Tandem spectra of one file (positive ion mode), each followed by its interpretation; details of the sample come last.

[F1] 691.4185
80.9483 3
116.0887 3
147.1175 4 C11H15+
223.9009 3
301.1416 64 C16H22NaO4+
369.3525 11
413.2662 100 C24H38NaO4+
414.2695 19
419.8656 3
427.7012 3
Call: Best ion formula, uncertain: C40H60NaO8+. RT = 887 s

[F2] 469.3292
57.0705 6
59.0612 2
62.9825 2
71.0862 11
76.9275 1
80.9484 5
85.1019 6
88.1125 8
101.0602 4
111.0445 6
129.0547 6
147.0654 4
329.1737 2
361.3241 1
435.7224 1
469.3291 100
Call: By mass alone: 88.1125 C5H14N+, 85.1019 C6H13+, 71.0862 C5H11+, 59.0612 C2H7N2+, 57.0705 C4H9+. RT = 897 s

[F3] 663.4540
57.0707 13 C4H9+
59.0499 8 C3H7O+
62.9825 8
73.0292 9
80.9485 10
88.1122 7
90.9771 8
128.9541 7
226.9518 7
327.0791 55 C18H16O4P+
332.8430 9
383.1399 46
439.2048 54 C26H32O4P+
495.2670 100 C30H40O4P+
551.3272 44
607.3921 55 C38H56O4P+
608.3917 8
663.4523 39 C42H64O4P+ precursor
Call: Ion C42H64O4P+, likely [M+H]+ of C42H63O4P; structure open. A better scan would help confirm this. RT = 892 s.
Chance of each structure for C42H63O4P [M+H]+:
  Tris(2,4-di-tert-butylphenyl)phosphate, CC(C)(C)c1ccc(OP(=O)(Oc2ccc(C(C)(C)C)cc2C(C)(C)C)Oc2ccc(C(C)(C)C)cc2C(C)(C)C)c(C(C)(C)C)c1 30%
  tris(3,5-ditert-butylphenyl) phosphate, CC(C)(C)c1cc(OP(=O)(Oc2cc(C(C)(C)C)cc(C(C)(C)C)c2)Oc2cc(C(C)(C)C)cc(C(C)(C)C)c2)cc(C(C)(C)C)c1 3%
  tris(3,4-ditert-butylphenyl) phosphate, CC(C)(C)c1ccc(OP(=O)(Oc2ccc(C(C)(C)C)c(C(C)(C)C)c2)Oc2ccc(C(C)(C)C)c(C(C)(C)C)c2)cc1C(C)(C)C 3%
  none of these 64%

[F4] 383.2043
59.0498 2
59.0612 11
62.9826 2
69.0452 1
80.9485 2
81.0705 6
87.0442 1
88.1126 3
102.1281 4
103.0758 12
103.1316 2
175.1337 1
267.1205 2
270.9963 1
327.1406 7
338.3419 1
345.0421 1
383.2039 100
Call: [M+Na]+ of C18H32O7; best candidate, uncertain: Tributyl citrate, CCCCOC(=O)CC(O)(CC(=O)OCCCC)C(=O)OCCCC. RT = 893 s

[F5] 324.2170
57.0708 3
62.9825 1
80.9485 3
86.0970 2
149.0234 100 C8H5O3+
150.0271 5
205.0859 16
206.0890 1
279.1593 3
Call: Tentatively 2-O-(3-methylbutyl) 1-O-pentyl benzene-1,2-dicarboxylate, CCCCCOC(=O)c1ccccc1C(=O)OCCC(C)C or a related isomer (C18H26O4, [M+NH4]+). RT = 918 s

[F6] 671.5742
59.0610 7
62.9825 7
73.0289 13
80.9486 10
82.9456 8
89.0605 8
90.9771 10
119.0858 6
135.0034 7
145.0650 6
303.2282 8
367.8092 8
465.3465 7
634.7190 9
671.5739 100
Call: Composition C45H76NaO2+; not identified further. A better scan would help confirm this. RT = 901 s

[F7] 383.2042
57.0706 1 C4H9+ (*CCCC)
59.0611 6
69.0704 2 C5H9+
71.0861 1 C5H11+
80.9484 4
81.0704 6 C6H9+
87.0445 2 C4H7O2+
88.1125 4
95.0860 2 C7H11+
102.1283 2
103.0758 10 C5H11O2+ (*C(=O)OCCCC)
104.9928 2
175.1327 1 C9H19O3+
267.1199 1 C12H20NaO5+
281.1355 1 C13H22NaO5+
327.1415 7 C14H24NaO7+
338.3406 2
383.2035 100 C18H32NaO7+ precursor
Call: Likely Tributyl citrate, CCCCOC(=O)CC(O)(CC(=O)OCCCC)C(=O)OCCCC (C18H32O7, [M+Na]+). RT = 904 s.
Chance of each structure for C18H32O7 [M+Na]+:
  Tributyl citrate, CCCCOC(=O)CC(O)(CC(=O)OCCCC)C(=O)OCCCC 71%
  none of these 29%

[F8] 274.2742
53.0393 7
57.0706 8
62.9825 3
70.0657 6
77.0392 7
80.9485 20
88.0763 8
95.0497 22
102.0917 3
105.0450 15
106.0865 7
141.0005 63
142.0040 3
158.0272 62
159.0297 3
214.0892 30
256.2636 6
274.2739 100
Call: Composition C16H36NO2+; not identified further. Some main peaks are unassigned, so the spectrum may be mixed. RT = 899 s

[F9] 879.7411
62.9823 7
63.9009 5
67.0551 8 C5H7+
81.0708 21 C6H9+
95.0861 12 C7H11+
220.9589 6
308.8472 6
427.1458 6
622.2462 6
879.7396 100 C52H99N2O8+ precursor
Call: Tentatively the lipid HexCer 46:4;O2 (C52H95NO8, [M+NH4]+). RT = 911 s

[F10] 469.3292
57.0707 8 C4H9+
59.0610 2
62.9825 2
71.0863 12 C5H11+
80.9485 7
85.1018 8 C6H13+
88.1125 6
91.9294 2
101.0602 6 C5H9O2+
111.0446 4 C6H7O2+
128.9537 2
129.0548 8 C6H9O3+
147.0658 3 C6H11O4+
167.0586 1
171.0052 1
269.2123 2 C16H29O3+
329.1722 2 C18H26NaO4+
469.3290 100 C28H46NaO4+ precursor
Call: Best ion formula, uncertain: C28H46NaO4+. This ion alone may not settle the call. RT = 888 s

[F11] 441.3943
55.0549 3
57.0708 31 C4H9+
59.0612 100
71.0863 53 C5H11+
80.9486 12
83.0497 7 C5H7O+
85.1017 26 C6H13+
88.1127 25
90.9767 4
101.0602 51 C5H9O2+
111.0444 40 C6H7O2+
129.0547 47 C6H9O3+
135.1113 3
147.0656 30 C6H11O4+
148.1006 3
241.1797 11 C14H25O3+
311.2595 5 C19H35O3+
Call: Ion C27H53O4+, likely [M+H]+ of C27H52O4; structure open. Class: Fatty Acyls. RT = 899 s.
Chance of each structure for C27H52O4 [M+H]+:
  CCCCCCCCCCCCCOC(=O)CCCCC(=O)OCCCCCCCC (in silico) 14%
  none of these 86%

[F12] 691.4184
50.9306 2
56.0305 2
80.9485 2
90.9774 2
91.9360 10
95.0862 2
171.1359 2
216.9227 3
301.1412 51 C16H22NaO4+
302.1465 5
369.3515 5
413.2108 4
413.2663 100 C24H38NaO4+
414.2713 11
Call: Ion C40H60NaO8+, likely [M+Na]+ of C40H60O8; structure open. RT = 919 s

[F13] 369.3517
59.0612 37
69.0707 13 C5H9+
80.9487 22
81.0705 35 C6H9+
82.9456 22
83.0862 13 C6H11+
88.1127 75
89.1161 24
90.9772 21
93.0705 21 C7H9+
95.0862 36 C7H11+
107.0860 23 C8H11+
109.1017 35 C8H13+
135.1170 25 C10H15+
147.1168 47 C11H15+
161.1333 48 C12H17+
301.1408 20
369.3520 100 C27H45+ precursor
Call: Best ion formula, uncertain: C27H45+. Class: Steroids and steroid derivatives. RT = 894 s

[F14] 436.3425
57.0707 6 C4H9+
59.0612 2
71.0863 17 C5H11+
82.9455 2
88.1128 8
113.1327 4 C8H17+
149.0234 100 C8H5O3+
150.0266 5
167.0339 17 C8H7O4+
279.1604 5 C16H23O4+
391.2848 1
Call: Ion C26H46NO4+, likely [M+NH4]+ of C26H42O4; structure open. Class: Benzene and substituted derivatives. RT = 916 s.
Chance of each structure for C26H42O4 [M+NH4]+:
  Dinonyl phthalate, CCCCCCCCCOC(=O)c1ccccc1C(=O)OCCCCCCCCC 11%
  Octyl decyl phthalate, CCCCCCCCCCOC(=O)c1ccccc1C(=O)OCCCCCCCC 5%
  1-O-heptyl 2-O-undecyl benzene-1,2-dicarboxylate, CCCCCCCCCCCOC(=O)c1ccccc1C(=O)OCCCCCCC 4%
  bis(2-ethylheptyl) benzene-1,2-dicarboxylate, CCCCCC(CC)COC(=O)c1ccccc1C(=O)OCC(CC)CCCCC 3%
  none of these 77%

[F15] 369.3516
59.0612 25
80.9484 19
81.0705 25 C6H9+
83.0861 16 C6H11+
88.1126 49
89.1159 16
90.9771 18
95.0861 36 C7H11+
107.0860 16 C8H11+
109.1015 23 C8H13+
133.1015 16 C10H13+
135.1171 36 C10H15+
147.1167 32 C11H15+
149.1326 22 C11H17+
161.1329 30 C12H17+
175.1477 15
301.1413 16
369.3517 100 C27H45+ precursor
Call: Composition C27H45+; not identified further. Class: Steroids and steroid derivatives. May be an in-source fragment. RT = 883 s

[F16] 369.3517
59.0611 32
69.0707 10 C5H9+
80.9486 33
81.0705 43 C6H9+
82.9457 10
83.0863 10 C6H11+
88.1127 76
89.1160 32
90.9773 11
95.0861 43 C7H11+
105.0705 13 C8H9+
109.1017 23 C8H13+
135.1172 28 C10H15+
147.1167 57 C11H15+
161.1324 45 C12H17+
175.1479 12 C13H19+
301.1405 27
369.3513 100 C27H45+ precursor
Call: Best ion formula, uncertain: C27H45+. RT = 906 s

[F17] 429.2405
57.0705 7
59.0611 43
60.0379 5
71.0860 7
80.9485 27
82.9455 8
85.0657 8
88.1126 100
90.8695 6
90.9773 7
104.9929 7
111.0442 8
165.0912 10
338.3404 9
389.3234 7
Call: By mass alone: 88.1126 C5H14N+, 85.0657 C5H9O+, 71.0860 C5H11+, 59.0611 C2H7N2+, 57.0705 C4H9+. RT = 911 s

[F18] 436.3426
57.0707 8 C4H9+
59.0611 2
71.0863 17 C5H11+
88.1126 6
90.9772 2
113.1330 2
149.0234 100 C8H5O3+
150.0269 5
167.0339 17 C8H7O4+
279.1592 5 C16H23O4+
391.2849 2
Call: Ion C26H46NO4+, likely [M+NH4]+ of C26H42O4; structure open. Class: Benzene and substituted derivatives. RT = 889 s.
Chance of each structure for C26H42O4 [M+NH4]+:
  Dinonyl phthalate, CCCCCCCCCOC(=O)c1ccccc1C(=O)OCCCCCCCCC 11%
  Octyl decyl phthalate, CCCCCCCCCCOC(=O)c1ccccc1C(=O)OCCCCCCCC 5%
  1-O-heptyl 2-O-undecyl benzene-1,2-dicarboxylate, CCCCCCCCCCCOC(=O)c1ccccc1C(=O)OCCCCCCC 4%
  bis(2-ethylheptyl) benzene-1,2-dicarboxylate, CCCCCC(CC)COC(=O)c1ccccc1C(=O)OCC(CC)CCCCC 3%
  none of these 77%

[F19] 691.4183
91.9361 7
95.0861 3
125.8346 2
147.1166 3
158.9653 2
225.1545 3
301.1411 55 C16H22NaO4+
302.1441 3
369.3516 11
413.2664 100 C24H38NaO4+
414.2708 15
Call: Best ion formula, uncertain: C40H60NaO8+. RT = 897 s

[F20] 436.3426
57.0707 7 C4H9+
71.0863 17 C5H11+
74.0968 2
82.9456 2
88.1127 7
90.9773 1
113.1329 3
149.0235 100 C8H5O3+
150.0268 4
167.0338 15 C8H7O4+
279.1594 6 C16H23O4+
Call: Ion C26H46NO4+, likely [M+NH4]+ of C26H42O4; structure open. Class: Benzene and substituted derivatives. RT = 907 s.
Chance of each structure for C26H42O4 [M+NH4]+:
  Dinonyl phthalate, CCCCCCCCCOC(=O)c1ccccc1C(=O)OCCCCCCCCC 11%
  Octyl decyl phthalate, CCCCCCCCCCOC(=O)c1ccccc1C(=O)OCCCCCCCC 5%
  1-O-heptyl 2-O-undecyl benzene-1,2-dicarboxylate, CCCCCCCCCCCOC(=O)c1ccccc1C(=O)OCCCCCCC 4%
  bis(2-ethylheptyl) benzene-1,2-dicarboxylate, CCCCCC(CC)COC(=O)c1ccccc1C(=O)OCC(CC)CCCCC 3%
  none of these 77%

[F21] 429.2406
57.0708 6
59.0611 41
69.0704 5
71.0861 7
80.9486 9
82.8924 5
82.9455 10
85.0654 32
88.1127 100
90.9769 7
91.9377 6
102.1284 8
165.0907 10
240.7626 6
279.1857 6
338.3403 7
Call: By mass alone: 102.1284 C6H16N+, 88.1127 C5H14N+, 85.0654 C5H9O+, 71.0861 C5H11+, 69.0704 C5H9+, 59.0611 C2H7N2+, 57.0708 C4H9+. RT = 879 s

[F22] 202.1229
62.0608 1
95.0496 1
102.0918 1
141.0006 1
142.9959 1
145.0883 1
159.0110 1
173.0830 2
174.0913 43 C11H12NO+
175.0946 4
202.1226 100 C13H16NO+ precursor
Call: [M+H]+ of C13H15NO; best candidate, uncertain: 6-ethoxy-2,4-dimethylquinoline, CCOc1ccc2nc(C)cc(C)c2c1. RT = 909 s.
Chance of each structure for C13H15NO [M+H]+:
  6-ethoxy-2,4-dimethylquinoline, CCOc1ccc2nc(C)cc(C)c2c1 66%
  none of these 34%

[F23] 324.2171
57.0706 3
62.9825 2
91.9353 1
149.0234 100 C8H5O3+
150.0268 5
205.0861 18
279.1604 1
Call: Tentatively 2-O-(3-methylbutyl) 1-O-pentyl benzene-1,2-dicarboxylate, CCCCCOC(=O)c1ccccc1C(=O)OCCC(C)C or a related isomer (C18H26O4, [M+NH4]+). Class: Benzene and substituted derivatives. RT = 909 s

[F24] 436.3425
57.0707 7 C4H9+
71.0863 18 C5H11+
82.9456 2
88.1126 6
113.1332 3
149.0234 100 C8H5O3+
150.0266 4
167.0340 19 C8H7O4+
279.1599 5 C16H23O4+
391.2839 3
Call: Ion C26H46NO4+, likely [M+NH4]+ of C26H42O4; structure open. RT = 880 s.
Chance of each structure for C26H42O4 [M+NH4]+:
  Dinonyl phthalate, CCCCCCCCCOC(=O)c1ccccc1C(=O)OCCCCCCCCC 11%
  Octyl decyl phthalate, CCCCCCCCCCOC(=O)c1ccccc1C(=O)OCCCCCCCC 5%
  1-O-heptyl 2-O-undecyl benzene-1,2-dicarboxylate, CCCCCCCCCCCOC(=O)c1ccccc1C(=O)OCCCCCCC 4%
  bis(2-ethylheptyl) benzene-1,2-dicarboxylate, CCCCCC(CC)COC(=O)c1ccccc1C(=O)OCC(CC)CCCCC 3%
  none of these 77%

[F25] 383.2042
59.0499 2 C3H7O+
59.0612 10
62.9826 1
80.9483 5
81.0706 10 C6H9+
82.9451 1
87.0445 4 C4H7O2+
88.1126 5
93.0707 1 C7H9+
95.0861 1 C7H11+
102.1282 5
103.0759 11 C5H11O2+ (*C(=O)OCCCC)
103.1314 1
267.1197 5
281.1388 2
298.7854 1
327.1424 6 C14H24NaO7+
383.2039 100 C18H32NaO7+ precursor
Call: Likely Tributyl citrate, CCCCOC(=O)CC(O)(CC(=O)OCCCC)C(=O)OCCCC (C18H32O7, [M+Na]+). RT = 915 s.
Chance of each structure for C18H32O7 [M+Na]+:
  Tributyl citrate, CCCCOC(=O)CC(O)(CC(=O)OCCCC)C(=O)OCCCC 71%
  none of these 29%

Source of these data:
Organism or sample type: Homo sapiens
Preparation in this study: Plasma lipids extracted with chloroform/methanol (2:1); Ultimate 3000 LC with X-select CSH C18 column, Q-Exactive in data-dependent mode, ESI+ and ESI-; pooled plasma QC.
Material: plasma
Extract: chloroform/methanol (2:1)
Project: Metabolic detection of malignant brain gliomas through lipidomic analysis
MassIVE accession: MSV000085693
